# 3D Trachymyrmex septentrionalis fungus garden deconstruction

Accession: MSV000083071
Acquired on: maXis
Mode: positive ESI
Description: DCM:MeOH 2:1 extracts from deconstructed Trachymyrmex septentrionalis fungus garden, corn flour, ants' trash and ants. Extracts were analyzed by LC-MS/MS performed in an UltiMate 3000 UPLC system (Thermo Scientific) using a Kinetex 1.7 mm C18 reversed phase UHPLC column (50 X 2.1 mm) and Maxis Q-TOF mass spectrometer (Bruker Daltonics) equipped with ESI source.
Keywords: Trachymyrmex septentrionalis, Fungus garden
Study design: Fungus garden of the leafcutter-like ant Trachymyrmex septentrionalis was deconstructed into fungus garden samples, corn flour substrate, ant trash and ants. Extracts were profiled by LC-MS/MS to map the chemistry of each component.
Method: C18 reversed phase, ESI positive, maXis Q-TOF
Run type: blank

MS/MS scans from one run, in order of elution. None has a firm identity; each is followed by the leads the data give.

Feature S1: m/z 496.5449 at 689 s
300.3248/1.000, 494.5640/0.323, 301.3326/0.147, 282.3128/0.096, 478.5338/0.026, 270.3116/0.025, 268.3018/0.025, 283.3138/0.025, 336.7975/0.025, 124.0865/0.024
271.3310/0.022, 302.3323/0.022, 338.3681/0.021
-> The ion is C33H70NO+. A better scan would help confirm this.

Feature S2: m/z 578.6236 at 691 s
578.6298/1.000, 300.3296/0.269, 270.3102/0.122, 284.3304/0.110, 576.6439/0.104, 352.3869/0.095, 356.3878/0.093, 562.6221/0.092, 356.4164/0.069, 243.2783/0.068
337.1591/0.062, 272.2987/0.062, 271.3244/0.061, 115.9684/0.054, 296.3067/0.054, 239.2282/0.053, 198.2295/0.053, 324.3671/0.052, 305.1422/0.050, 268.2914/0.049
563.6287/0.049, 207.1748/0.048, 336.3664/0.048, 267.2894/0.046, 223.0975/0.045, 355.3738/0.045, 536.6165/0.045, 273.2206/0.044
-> Ion formula probably C39H80NO+.

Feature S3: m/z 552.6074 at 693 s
356.3884/1.000 = C23H50NO+, 550.6226/0.760, 296.3329/0.644 = C20H42N+, 552.6055/0.625 = C37H78NO+ precursor, 267.2616/0.244, 357.3895/0.157, 300.3271/0.131 = C19H42NO+, 297.3319/0.115, 268.2586/0.094, 268.2755/0.092
282.3117/0.088, 284.3248/0.083, 534.5853/0.058, 358.3947/0.056, 123.0389/0.044, 549.5880/0.044, 197.1959/0.043, 244.2644/0.043 = C15H34NO+, 314.3535/0.042, 465.5104/0.042
114.1290/0.041 = C7H16N+, 238.2540/0.038, 535.6153/0.038, 295.1161/0.038, 270.2824/0.036, 285.3363/0.035, 156.1710/0.035, 183.0286/0.035
-> Ion formula probably C37H78NO+. Confidence 0.72.
